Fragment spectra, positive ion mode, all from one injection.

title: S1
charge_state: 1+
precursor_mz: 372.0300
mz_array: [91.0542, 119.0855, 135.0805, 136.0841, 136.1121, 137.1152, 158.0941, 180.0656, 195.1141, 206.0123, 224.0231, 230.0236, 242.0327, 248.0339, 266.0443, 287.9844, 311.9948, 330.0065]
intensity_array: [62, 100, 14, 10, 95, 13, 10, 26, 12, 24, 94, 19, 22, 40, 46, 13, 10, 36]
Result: Small ions: 136.1121 C9H14N+, 135.0805 C9H11O+, 119.0855 C9H11+, 91.0542 C7H7+. Commonly read as 91.0542 (benzyl or tropylium), though other structures fit. Formula: undetermined. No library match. Observed at 1.1 min.

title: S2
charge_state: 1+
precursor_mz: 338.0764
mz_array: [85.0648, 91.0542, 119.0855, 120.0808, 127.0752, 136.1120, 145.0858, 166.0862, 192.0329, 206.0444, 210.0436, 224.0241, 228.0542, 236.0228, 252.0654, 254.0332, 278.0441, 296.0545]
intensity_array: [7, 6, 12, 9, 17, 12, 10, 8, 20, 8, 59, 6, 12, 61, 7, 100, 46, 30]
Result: Small ions: 145.0858 C7H13O3+, 136.1120 C9H14N+, 127.0752 C7H11O2+, 120.0808 C8H10N+, 119.0855 C9H11+, 91.0542 C7H7+, 85.0648 C5H9O+. Formula: undetermined. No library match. Observed at 1.2 min.

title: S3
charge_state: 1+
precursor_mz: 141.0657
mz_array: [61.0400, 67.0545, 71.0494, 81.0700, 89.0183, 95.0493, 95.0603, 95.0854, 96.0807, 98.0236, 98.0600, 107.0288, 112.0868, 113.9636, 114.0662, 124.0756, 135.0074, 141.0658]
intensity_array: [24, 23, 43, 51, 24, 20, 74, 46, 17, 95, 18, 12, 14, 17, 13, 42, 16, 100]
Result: Likely formula C6H8N2O2 ([M+H]+, ion C6H9N2O2+). Observed at 1.2 min.

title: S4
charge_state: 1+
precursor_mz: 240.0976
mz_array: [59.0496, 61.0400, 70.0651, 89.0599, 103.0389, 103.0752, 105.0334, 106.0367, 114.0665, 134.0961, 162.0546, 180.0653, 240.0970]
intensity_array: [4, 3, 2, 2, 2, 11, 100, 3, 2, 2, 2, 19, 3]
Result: The ion is C10H14N3O4+. A better scan would help confirm this. Observed at 1.2 min.
Fragment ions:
103.0752 = C5H11O2+
105.0334 = C7H5O+
180.0653 = C9H10NO3+
240.0970 = precursor

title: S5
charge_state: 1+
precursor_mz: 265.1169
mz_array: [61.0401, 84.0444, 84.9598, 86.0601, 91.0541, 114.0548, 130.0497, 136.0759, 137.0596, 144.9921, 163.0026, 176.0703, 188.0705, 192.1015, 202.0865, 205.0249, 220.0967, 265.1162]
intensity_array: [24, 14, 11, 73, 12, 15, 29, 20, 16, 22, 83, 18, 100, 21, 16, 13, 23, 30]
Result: Best ion formula, uncertain: C13H17N2O4+. Another ion of the same compound would help confirm this. Observed at 1.2 min.
Fragment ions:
84.0444 = C4H6NO+
86.0601 = C4H8NO+
91.0541 = C7H7+
114.0548 = C5H8NO2+
130.0497 = C5H8NO3+
136.0759 = C8H10NO+
137.0596 = C8H9O2+
176.0703 = C10H10NO2+
188.0705 = C11H10NO2+
192.1015 = C11H14NO2+
202.0865 = C12H12NO2+
220.0967 = C12H14NO3+
265.1162 = precursor

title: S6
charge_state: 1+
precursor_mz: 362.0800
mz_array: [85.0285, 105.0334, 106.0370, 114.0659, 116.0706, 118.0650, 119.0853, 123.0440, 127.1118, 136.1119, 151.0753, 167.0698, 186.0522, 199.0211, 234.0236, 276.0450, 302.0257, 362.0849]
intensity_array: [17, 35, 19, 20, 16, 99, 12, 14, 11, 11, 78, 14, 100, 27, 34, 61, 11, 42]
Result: Candidate ion formulas, none certain: C16H16N3O5S+ (97% of fragment height). The first would be C16H15N3O5S as [M+H]+. Under C16H16N3O5S+: assigned ions: 199.0211 C12H7OS+, 167.0698 C9H11O3+, 151.0753 C9H11O2+, 123.0440 C7H7O2+, 119.0853 C9H11+, 118.0650 C8H8N+, 116.0706 C5H10NO2+, 114.0659 C4H8N3O+, 105.0334 C7H5O+, 85.0285 C4H5O2+. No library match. Observed at 1.3 min.

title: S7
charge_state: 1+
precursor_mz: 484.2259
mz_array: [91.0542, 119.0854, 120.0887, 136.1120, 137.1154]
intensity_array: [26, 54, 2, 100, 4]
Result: Candidate ion formulas, none certain: C34H30NO2+ (87% of fragment height); C26H34N3O4S+ (92% of fragment height). The first would be C34H29NO2 as [M+H]+. Under C34H30NO2+: peaks explained: 136.1120 C9H14N+, 119.0854 C9H11+, 91.0542 C7H7+. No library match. Observed at 1.1 min.

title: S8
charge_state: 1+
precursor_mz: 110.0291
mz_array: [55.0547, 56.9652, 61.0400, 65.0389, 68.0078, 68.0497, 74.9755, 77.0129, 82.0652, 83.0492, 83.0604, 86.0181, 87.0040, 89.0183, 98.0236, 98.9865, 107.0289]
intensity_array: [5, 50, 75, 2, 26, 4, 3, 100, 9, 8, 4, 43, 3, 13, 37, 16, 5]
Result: Formula: undetermined. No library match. Observed at 1.2 min.

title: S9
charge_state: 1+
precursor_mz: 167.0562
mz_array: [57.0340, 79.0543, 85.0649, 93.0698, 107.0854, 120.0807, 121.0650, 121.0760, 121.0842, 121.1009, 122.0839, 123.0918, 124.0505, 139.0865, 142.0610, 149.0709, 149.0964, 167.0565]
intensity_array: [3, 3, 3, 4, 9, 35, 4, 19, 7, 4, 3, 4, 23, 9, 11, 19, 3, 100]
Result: Likely formula C6H6N4O2 ([M+H]+, ion C6H7N4O2+). Observed at 1.2 min.

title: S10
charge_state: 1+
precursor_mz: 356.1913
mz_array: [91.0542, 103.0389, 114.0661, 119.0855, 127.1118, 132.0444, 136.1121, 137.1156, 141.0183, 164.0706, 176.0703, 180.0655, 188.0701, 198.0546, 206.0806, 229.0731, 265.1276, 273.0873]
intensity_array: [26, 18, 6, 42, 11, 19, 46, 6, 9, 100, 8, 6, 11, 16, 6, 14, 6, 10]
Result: Small ions: 141.0183 C6H5O4+, 136.1121 C9H14N+, 127.1118 C8H15O+, 119.0855 C9H11+, 114.0661 C4H8N3O+, 103.0389 C4H7O3+, 91.0542 C7H7+. Commonly read as 91.0542 (benzyl or tropylium), though other structures fit. Candidate ion formulas, none certain: C14H30NO9+ (73% of fragment height). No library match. Observed at 1.2 min.

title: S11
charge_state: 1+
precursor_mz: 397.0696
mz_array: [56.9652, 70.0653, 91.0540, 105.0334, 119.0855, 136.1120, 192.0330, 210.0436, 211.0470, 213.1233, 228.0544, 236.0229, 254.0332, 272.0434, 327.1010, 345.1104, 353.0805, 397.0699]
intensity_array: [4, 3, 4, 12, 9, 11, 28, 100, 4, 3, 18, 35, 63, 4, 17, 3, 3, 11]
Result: Candidate ion formulas, none certain: C16H17N2O8S+ (88% of fragment height). The first would be C16H16N2O8S as [M+H]+. Under C16H17N2O8S+: fragment formulas: 254.0332 C7H12NO7S+, 236.0229 C7H10NO6S+, 210.0436 C6H12NO5S+, 192.0330 C6H10NO4S+, 119.0855 C9H11+, 105.0334 C7H5O+. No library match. Observed at 1.3 min.

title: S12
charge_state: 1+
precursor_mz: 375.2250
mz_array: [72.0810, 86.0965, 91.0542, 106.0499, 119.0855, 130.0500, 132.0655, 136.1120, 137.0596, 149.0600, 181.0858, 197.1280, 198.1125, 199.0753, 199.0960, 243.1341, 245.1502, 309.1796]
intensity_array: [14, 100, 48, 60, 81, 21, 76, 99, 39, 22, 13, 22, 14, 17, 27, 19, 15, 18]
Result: Small ions: 136.1120 C9H14N+, 132.0655 C5H10NO3+, 130.0500 C5H8NO3+, 119.0855 C9H11+, 106.0499 C3H8NO3+, 91.0542 C7H7+, 86.0965 C5H12N+, 72.0810 C4H10N+. Commonly read as 91.0542 (benzyl or tropylium), 86.0965 (leucine or isoleucine immonium), though other structures fit. Formula: undetermined. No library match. Observed at 1.1 min.

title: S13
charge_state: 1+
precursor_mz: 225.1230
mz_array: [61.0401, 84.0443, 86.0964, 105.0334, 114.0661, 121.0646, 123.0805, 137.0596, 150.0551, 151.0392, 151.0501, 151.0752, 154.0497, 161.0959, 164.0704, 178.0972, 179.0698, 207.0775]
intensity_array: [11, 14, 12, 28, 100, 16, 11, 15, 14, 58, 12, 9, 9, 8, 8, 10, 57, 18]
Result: Best ion formula, uncertain: C11H17N2O3+. Observed at 1.2 min.
Possible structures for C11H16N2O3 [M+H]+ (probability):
0.22 Butalbital, C=CCC1(CC(C)C)C(=O)NC(=O)NC1=O
0.18 Vinbarbital, CCC=C(C)C1(CC)C(=O)NC(=O)NC1=O
0.04 Talbutal, C=CCC1(C(C)CC)C(=O)NC(=O)NC1=O
0.04 5-Allyl-5-butylbarbituric acid, C=CCC1(CCCC)C(=O)NC(=O)NC1=O
0.52 other
Fragment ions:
84.0443 = C4H6NO+
86.0964 = C5H12N+
105.0334 = C7H5O+
121.0646 = C8H9O+
123.0805 = C8H11O+
137.0596 = C8H9O2+
150.0551 = C8H8NO2+
151.0392 = C8H7O3+
151.0501 = C7H7N2O2+
151.0752 = C9H11O2+
154.0497 = C7H8NO3+
164.0704 = C9H10NO2+
179.0698 = C10H11O3+

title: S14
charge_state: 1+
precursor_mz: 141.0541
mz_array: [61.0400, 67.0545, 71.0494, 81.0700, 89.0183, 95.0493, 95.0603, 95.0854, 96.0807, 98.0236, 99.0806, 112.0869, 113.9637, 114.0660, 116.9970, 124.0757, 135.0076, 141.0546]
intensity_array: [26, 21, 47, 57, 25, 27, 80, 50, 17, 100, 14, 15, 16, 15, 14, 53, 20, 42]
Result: Best ion formula, uncertain: C7H9O3+. Some main peaks are unassigned, so the spectrum may be mixed. Observed at 1.2 min.

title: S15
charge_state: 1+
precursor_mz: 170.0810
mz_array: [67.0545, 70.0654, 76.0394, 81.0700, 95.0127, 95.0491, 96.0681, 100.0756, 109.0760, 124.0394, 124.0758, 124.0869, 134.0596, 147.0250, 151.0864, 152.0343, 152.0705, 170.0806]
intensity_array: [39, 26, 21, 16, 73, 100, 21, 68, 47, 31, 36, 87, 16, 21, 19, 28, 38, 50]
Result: Likely formula C8H11NO3 ([M+H]+, ion C8H12NO3+). Observed at 1.2 min.
Possible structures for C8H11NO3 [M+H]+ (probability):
0.11 2-[[(2E,4E)-hexa-2,4-dienoyl]amino]acetic acid, CC=CC=CC(=O)NCC(=O)O (in silico)
0.89 other
Fragment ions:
67.0545 = C5H7+
70.0654 = C4H8N+
76.0394 = C2H6NO2+
81.0700 = C6H9+
95.0127 = C5H3O2+
95.0491 = C6H7O+
100.0756 = C5H10NO+
124.0394 = C6H6NO2+
124.0758 = C7H10NO+
134.0596 = C8H8NO+
152.0705 = C8H10NO2+
170.0806 = precursor

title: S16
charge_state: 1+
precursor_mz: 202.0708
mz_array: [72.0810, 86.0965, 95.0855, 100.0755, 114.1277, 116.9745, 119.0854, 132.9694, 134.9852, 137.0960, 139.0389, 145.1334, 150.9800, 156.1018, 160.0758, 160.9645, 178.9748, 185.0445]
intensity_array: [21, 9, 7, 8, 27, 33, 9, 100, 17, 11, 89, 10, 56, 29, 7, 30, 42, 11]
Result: Best ion formula, uncertain: C8H12NO5+. Another ion of the same compound would help confirm this. Some main peaks are unassigned, so the spectrum may be mixed. Observed at 1.2 min.

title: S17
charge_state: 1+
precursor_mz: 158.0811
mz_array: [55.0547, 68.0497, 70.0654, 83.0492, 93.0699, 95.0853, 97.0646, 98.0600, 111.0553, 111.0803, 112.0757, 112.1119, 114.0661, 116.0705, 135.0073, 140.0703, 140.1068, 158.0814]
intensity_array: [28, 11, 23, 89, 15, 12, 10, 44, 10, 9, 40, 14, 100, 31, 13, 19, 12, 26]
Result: Likely formula C7H11NO3 ([M+H]+, ion C7H12NO3+). Observed at 1.3 min.
Fragment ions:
55.0547 = C4H7+
68.0497 = C4H6N+
70.0654 = C4H8N+
83.0492 = C5H7O+
97.0646 = C6H9O+
98.0600 = C5H8NO+
112.0757 = C6H10NO+
140.0703 = C7H10NO2+
158.0814 = precursor

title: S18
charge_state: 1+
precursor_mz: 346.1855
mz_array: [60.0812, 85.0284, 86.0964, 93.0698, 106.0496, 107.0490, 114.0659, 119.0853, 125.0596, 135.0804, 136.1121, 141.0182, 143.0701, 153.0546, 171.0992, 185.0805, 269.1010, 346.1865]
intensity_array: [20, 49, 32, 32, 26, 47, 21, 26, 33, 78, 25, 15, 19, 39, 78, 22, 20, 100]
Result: Best ion formula, uncertain: C16H28NO7+. Observed at 1.2 min.
Fragment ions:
60.0812 = C3H10N+
85.0284 = C4H5O2+
86.0964 = C5H12N+
93.0698 = C7H9+
106.0496 = C3H8NO3+
107.0490 = C7H7O+
119.0853 = C9H11+
125.0596 = C7H9O2+
135.0804 = C9H11O+
136.1121 = C9H14N+
141.0182 = C6H5O4+
143.0701 = C7H11O3+
153.0546 = C8H9O3+
185.0805 = C9H13O4+
269.1010 = C13H17O6+
346.1865 = precursor

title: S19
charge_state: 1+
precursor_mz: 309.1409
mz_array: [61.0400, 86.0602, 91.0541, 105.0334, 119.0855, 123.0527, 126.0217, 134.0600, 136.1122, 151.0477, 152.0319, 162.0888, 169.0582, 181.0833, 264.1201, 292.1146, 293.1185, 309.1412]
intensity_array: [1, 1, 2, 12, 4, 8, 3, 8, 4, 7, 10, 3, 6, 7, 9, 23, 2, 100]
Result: Likely formula C13H22N2O5 ([M+Na]+, ion C13H22N2NaO5+). Observed at 1.3 min.
Fragment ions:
86.0602 = C4H8NO+
91.0541 = C7H7+
105.0334 = C7H5O+
119.0855 = C9H11+
123.0527 = C4H8N2NaO+
134.0600 = C8H8NO+
136.1122 = C9H14N+
151.0477 = C5H8N2NaO2+
152.0319 = C5H7NNaO3+
162.0888 = C8H13NNaO+
169.0582 = C5H10N2NaO3+
181.0833 = C8H14NaO3+
264.1201 = C12H19NNaO4+
292.1146 = C13H19NNaO5+
309.1412 = precursor

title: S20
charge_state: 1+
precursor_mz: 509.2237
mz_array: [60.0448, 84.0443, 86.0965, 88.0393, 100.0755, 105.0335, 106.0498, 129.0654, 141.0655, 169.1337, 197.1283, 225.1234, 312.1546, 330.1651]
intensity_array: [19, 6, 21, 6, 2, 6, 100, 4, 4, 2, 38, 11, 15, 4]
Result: Small ions: 106.0498 C3H8NO3+, 88.0393 C3H6NO2+, 86.0965 C5H12N+, 84.0443 C4H6NO+, 60.0448 C2H6NO+. Commonly read as 86.0965 (leucine or isoleucine immonium), though other structures fit. Candidate ion formulas, none certain: C23H33N4O9+ (97% of fragment height). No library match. Observed at 1.2 min.

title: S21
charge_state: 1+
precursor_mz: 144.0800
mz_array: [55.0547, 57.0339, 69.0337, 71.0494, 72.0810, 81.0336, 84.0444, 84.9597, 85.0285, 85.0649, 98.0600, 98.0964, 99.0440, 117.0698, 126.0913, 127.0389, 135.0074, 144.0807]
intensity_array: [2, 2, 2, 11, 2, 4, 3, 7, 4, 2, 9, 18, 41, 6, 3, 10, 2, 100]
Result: Best ion formula, uncertain: C10H10N+. A better scan would help confirm this. Observed at 1.2 min.

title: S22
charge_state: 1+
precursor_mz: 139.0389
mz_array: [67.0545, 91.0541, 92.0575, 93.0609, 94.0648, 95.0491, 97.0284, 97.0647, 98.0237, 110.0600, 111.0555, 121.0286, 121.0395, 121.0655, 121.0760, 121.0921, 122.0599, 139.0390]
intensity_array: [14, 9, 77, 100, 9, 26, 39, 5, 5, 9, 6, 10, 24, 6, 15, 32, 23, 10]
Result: The ion is C7H7O3+. Some main peaks are unassigned, so the spectrum may be mixed. Observed at 1.3 min.

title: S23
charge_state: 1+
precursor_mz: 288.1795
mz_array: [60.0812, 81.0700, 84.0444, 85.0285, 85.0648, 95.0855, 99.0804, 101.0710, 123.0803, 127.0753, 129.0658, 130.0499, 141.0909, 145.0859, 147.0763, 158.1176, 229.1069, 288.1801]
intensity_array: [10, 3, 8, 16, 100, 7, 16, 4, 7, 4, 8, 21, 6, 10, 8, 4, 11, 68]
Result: Likely formula C14H25NO5 ([M+H]+, ion C14H26NO5+). Observed at 1.2 min.
Possible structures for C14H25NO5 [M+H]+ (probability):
0.09 C[N+](C)(C)CC(CC(=O)[O-])OC(=O)CC1CCCCO1 (in silico)
0.91 other
Fragment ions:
60.0812 = C3H10N+
84.0444 = C4H6NO+
85.0285 = C4H5O2+
85.0648 = C5H9O+
95.0855 = C7H11+
99.0804 = C6H11O+
123.0803 = C8H11O+
130.0499 = C5H8NO3+
141.0909 = C8H13O2+
145.0859 = C7H13O3+
158.1176 = C8H16NO2+
229.1069 = C11H17O5+
288.1801 = precursor

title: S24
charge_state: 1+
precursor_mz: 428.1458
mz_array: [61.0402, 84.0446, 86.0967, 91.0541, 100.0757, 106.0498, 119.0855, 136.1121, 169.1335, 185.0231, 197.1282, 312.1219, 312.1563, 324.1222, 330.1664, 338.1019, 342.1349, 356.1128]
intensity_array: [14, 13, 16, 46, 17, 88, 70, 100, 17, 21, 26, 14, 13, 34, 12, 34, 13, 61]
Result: Small ions: 169.1335 C9H17N2O+, 136.1121 C9H14N+, 119.0855 C9H11+, 106.0498 C3H8NO3+, 100.0757 C5H10NO+, 91.0541 C7H7+, 86.0967 C5H12N+, 84.0446 C4H6NO+. Commonly read as 91.0541 (benzyl or tropylium), 86.0967 (leucine or isoleucine immonium), though other structures fit. Formula: undetermined. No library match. Observed at 1.1 min.

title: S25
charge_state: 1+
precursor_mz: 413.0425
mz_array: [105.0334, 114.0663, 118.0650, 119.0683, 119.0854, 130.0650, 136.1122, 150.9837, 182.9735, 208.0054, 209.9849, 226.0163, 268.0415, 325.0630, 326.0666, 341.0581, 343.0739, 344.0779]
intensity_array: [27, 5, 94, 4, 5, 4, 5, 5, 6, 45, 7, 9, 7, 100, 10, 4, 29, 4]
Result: Probably not a sample metabolite as such: iron adduct ion, FeC18H17N2O6+. Observed at 1.3 min.

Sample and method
Sample origin: Homo sapiens
Instrument: Q Exactive
Preparation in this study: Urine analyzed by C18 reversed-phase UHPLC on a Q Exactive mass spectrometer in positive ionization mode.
Method: C18 RP-UHPLC positive mode, Q Exactive
Clinical group: type 1 diabetes
Material: urine
Title: SEED Grants - - Urine
